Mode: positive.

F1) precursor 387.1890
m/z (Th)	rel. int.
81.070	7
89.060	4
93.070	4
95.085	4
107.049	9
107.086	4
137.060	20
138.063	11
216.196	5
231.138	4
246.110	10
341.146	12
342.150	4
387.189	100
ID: Best ion formula, uncertain: C19H28N2NaO5+. A better scan would help confirm this. Confidence 0.70. RT = 217 s.
Annotated peaks: 81.070 C6H9+; 93.070 C7H9+; 95.085 C7H11+; 107.049 C7H7O+; 107.086 C8H11+; 137.060 C8H9O2+; 231.138 C15H19O2+; 246.110 C12H17NNaO3+; 387.189 precursor

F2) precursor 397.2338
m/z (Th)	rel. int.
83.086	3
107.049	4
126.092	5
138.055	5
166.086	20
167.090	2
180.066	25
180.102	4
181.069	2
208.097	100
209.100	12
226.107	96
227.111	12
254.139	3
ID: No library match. Candidate ion formulas, none certain: C20H33N2O6+, score 0.08. By mass alone: 166.086 C9H12NO2+. RT = 219 s

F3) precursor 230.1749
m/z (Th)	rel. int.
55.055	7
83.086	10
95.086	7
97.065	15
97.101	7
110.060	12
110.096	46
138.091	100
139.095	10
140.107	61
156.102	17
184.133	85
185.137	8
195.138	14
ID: Best ion formula, uncertain: C12H24NO3+. Confidence 0.78. RT = 224 s.
Annotated peaks: 55.055 C4H7+; 83.086 C6H11+; 95.086 C7H11+; 97.065 C6H9O+; 97.101 C7H13+; 110.060 C6H8NO+; 110.096 C7H12N+; 140.107 C8H14NO+ (C4H10O2 lost); 156.102 C8H14NO2+ (C4H10O lost); 184.133 C10H18NO2+ (C2H6O lost); 195.138 C12H19O2+ (H2O + NH3 lost)

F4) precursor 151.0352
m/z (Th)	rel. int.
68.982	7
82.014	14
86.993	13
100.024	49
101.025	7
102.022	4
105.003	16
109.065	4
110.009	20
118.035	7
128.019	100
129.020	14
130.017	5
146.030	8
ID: Probably not a sample metabolite as such: magnesium adduct ion, MgC5H7N2O2+. Confidence 0.79. RT = 218 s

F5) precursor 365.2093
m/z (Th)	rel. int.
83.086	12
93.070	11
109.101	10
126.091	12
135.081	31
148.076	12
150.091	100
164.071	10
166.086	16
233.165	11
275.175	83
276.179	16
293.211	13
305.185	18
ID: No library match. No formula scored well. By mass alone: 150.091 C9H12NO+, 135.081 C9H11O+, 126.091 C7H12NO+, 109.101 C8H13+, 93.070 C7H9+, 83.086 C6H11+. RT = 227 s

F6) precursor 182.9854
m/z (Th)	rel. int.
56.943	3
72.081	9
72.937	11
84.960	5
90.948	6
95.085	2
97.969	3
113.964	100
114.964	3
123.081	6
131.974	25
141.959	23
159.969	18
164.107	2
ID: Reads as inorganic or metal-containing ion. Confidence 0.80. RT = 216 s

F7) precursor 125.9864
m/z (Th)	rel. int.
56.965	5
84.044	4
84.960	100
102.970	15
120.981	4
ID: Probably not a sample metabolite as such: calcium adduct ion, CaC3H4NO2+. Confidence 0.65. RT = 229 s

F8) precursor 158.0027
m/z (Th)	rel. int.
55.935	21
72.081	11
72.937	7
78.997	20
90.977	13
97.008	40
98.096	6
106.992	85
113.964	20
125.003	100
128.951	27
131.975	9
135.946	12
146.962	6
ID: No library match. No formula scored well. RT = 226 s

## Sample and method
Species: Homo sapiens
Acquired on: Q Exactive
Method: positive mode, Q Exactive
Material: stool
Clinical group: schizophrenia
Data set: Schizophrenia and aging study
Keywords: Metabolomics, Stool, LC/MS
Accession: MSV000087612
